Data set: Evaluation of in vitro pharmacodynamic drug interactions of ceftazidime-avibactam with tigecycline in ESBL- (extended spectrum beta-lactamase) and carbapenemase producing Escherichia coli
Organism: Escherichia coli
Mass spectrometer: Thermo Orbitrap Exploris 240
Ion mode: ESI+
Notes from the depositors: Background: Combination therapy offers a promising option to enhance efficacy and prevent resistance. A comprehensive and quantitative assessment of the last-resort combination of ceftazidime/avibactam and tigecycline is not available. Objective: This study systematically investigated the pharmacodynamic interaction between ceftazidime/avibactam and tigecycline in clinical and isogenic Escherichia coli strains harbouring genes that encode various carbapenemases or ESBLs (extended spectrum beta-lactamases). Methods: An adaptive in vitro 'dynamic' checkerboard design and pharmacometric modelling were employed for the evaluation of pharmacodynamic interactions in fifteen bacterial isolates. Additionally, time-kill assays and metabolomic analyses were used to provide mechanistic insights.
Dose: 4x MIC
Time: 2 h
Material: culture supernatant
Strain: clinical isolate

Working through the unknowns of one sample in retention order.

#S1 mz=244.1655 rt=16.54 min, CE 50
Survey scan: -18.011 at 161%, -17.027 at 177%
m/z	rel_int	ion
65.8095	952
68.4597	981
70.0651	10000	C4H8N+
81.8273	1048
84.0807	3257	C5H10N+
86.1477	1079
228.4114	8828
Annotation?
C11H22N3O3+; most likely C11H21N3O3 as [M+H]+. No structure assigned. Estimated probability 0.75.
Candidates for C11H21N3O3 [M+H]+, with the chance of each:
- 0.10 prolyllysine, NCCCCC(NC(=O)C1CCCN1)C(=O)O
- 0.90 something else

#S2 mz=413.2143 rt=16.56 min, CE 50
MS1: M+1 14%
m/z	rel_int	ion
69.9954	553
70.0651	618	C4H8N+
83.0607	1218	C4H7N2+
84.0807	3052	C5H10N+
93.0447	1094	C5H5N2+
110.0712	10000	C5H8N3+
129.1019	1157	C6H13N2O+
156.0771	695	C6H10N3O2+
244.1731	549
276.1661	1285	C10H22N5O4+
Which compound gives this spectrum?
Tentatively NCCCCC(NC(=O)C(N)Cc1cnc[nH]1)C(=O)NC(CCC(=O)O)C(=O)O or a related isomer (C17H28N6O6, [M+H]+). Estimated probability 0.59.
Candidates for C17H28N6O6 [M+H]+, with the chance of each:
- 0.59 NCCCCC(NC(=O)C(N)Cc1cnc[nH]1)C(=O)NC(CCC(=O)O)C(=O)O
- 0.41 something else

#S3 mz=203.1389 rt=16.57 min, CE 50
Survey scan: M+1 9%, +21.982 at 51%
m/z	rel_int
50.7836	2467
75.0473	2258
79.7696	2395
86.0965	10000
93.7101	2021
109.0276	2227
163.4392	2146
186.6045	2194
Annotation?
Tentative composition C9H19N2O3+. Much of the strong signal is not assigned to this ion.

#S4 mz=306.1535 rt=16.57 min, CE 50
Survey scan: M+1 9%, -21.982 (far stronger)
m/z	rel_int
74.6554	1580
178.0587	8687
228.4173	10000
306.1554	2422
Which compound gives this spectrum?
The ion is C12H21N5NaO3+. This ion alone may not settle the call. Much of the strong signal is not assigned to this ion.

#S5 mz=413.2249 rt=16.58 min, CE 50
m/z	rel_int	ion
70.0651	627	C4H8N+
83.0602	501	C4H7N2+
84.0806	2642	C5H10N+
93.0447	860	C5H5N2+
110.0712	10000	C5H8N3+
129.1026	1172	C6H13N2O+
156.0770	485	C6H10N3O2+
241.1286	391
276.1620	870
Identity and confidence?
Tentative composition C16H29N8O5+. Estimated probability 0.61. The spectrum may be mixed.

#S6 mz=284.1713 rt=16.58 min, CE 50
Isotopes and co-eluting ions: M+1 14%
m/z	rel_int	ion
83.0603	920	C4H7N2+
84.0807	970	C5H10N+
93.0445	684	C5H5N2+
110.0712	10000	C5H8N3+
129.1021	411	C6H13N2O+
156.0767	693	C6H10N3O2+
266.1612	313
284.1715	309	precursor
What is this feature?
Tentatively Histidinyl-Lysine, NCCCCC(NC(=O)C(N)Cc1c[nH]cn1)C(=O)O or a related isomer (C12H21N5O3, [M+H]+). Class: Carboxylic acids and derivatives. Estimated probability 0.51.
Candidates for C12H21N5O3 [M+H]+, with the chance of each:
- 0.33 Histidinyl-Lysine, NCCCCC(NC(=O)C(N)Cc1c[nH]cn1)C(=O)O
- 0.14 lysylhistidine, NCCCCC(N)C(=O)NC(Cc1cnc[nH]1)C(=O)O
- 0.53 something else

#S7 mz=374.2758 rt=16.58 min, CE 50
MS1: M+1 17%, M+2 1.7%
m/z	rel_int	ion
72.0806	652	C4H10N+
84.0807	10000	C5H10N+
101.1073	357
129.1022	4412	C6H13N2O+
130.0862	920	C6H12NO2+
147.1127	969	C6H15N2O2+
183.1494	513	C10H19N2O+
246.1811	599	C11H24N3O3+
374.2743	399	precursor
What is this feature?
Tentatively lysylvalyllysine, CC(C)C(NC(=O)C(N)CCCCN)C(=O)NC(CCCCN)C(=O)O or a related isomer (C17H35N5O4, [M+H]+). Estimated probability 0.52.
Candidates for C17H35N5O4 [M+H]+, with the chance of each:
- 0.52 lysylvalyllysine, CC(C)C(NC(=O)C(N)CCCCN)C(=O)NC(CCCCN)C(=O)O
- 0.48 something else

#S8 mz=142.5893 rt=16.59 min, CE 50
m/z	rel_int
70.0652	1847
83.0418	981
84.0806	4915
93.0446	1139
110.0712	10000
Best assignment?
Unassigned.

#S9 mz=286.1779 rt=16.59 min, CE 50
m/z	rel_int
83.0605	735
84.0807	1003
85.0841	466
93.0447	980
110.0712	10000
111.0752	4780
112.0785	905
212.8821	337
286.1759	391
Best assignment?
C12H22N5O3+; most likely C12H21N5O3 as [M+H]+. No structure assigned. What was isolated is the M+2 isotope of that ion. Estimated probability 0.85.

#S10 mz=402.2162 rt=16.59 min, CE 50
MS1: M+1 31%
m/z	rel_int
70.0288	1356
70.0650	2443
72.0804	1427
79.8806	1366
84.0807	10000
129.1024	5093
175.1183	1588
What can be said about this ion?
Low-mass fragments fit 129.1024 C6H13N2O+, 84.0807 C5H10N+, 72.0804 C4H10N+, 70.0650 C4H8N+, 70.0288 C3H4NO+. Candidate ion formulas, none certain: C17H32N5O4S+ (score 0.45, explains 90%).

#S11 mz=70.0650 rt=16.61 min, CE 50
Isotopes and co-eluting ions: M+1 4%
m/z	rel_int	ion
41.0385	68	C3H5+ loss of CH3N
43.0542	113	C3H7+ loss of HCN
68.0493	109
70.0650	10000	precursor
What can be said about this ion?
The ion is C4H8N+. Estimated probability 0.99.

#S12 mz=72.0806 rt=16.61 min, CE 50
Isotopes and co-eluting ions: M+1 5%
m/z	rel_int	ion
55.0541	8569	C4H7+ loss of NH3
57.0572	1262
72.0807	10000	precursor
Annotation?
The ion is C4H10N+. Possibly formed in the source. Estimated probability 1.00.

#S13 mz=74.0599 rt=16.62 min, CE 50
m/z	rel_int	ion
44.2800	429
47.6624	352
56.0494	9810	C3H6N+ loss of H2O
57.0334	4512	C3H5O+ loss of NH3
62.9855	320
74.0599	10000	precursor
Best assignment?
C3H8NO+; most likely C3H7NO as [M+H]+. No structure assigned. Estimated probability 0.92.
Candidates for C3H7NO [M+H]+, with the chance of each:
- 0.46 Aminoacetone, CC(=O)CN
- 0.54 something else

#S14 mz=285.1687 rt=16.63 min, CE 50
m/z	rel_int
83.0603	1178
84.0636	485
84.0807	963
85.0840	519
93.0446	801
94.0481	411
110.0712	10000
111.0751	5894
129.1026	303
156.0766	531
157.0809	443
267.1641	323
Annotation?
Low-mass fragments fit 156.0766 C6H10N3O2+, 110.0712 C5H8N3+, 93.0446 C5H5N2+, 84.0807 C5H10N+, 83.0603 C4H7N2+. The spectrum may be mixed.

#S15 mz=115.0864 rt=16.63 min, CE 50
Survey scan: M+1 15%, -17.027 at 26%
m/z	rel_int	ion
70.0650	10000	C4H8N+ loss of CH3NO
115.0869	960	precursor
What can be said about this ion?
C5H11N2O+; most likely C5H10N2O as [M+H]+. No structure assigned. A better scan would help confirm this. Estimated probability 0.78.
Candidates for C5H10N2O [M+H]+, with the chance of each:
- 0.29 prolinamide, NC(=O)C1CCCN1
- 0.71 something else

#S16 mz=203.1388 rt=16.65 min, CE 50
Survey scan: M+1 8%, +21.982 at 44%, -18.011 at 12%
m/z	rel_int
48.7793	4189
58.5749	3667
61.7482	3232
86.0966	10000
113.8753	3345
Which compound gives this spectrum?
The ion is C9H19N2O3+. A better scan would help confirm this. Much of the strong signal is not assigned to this ion.
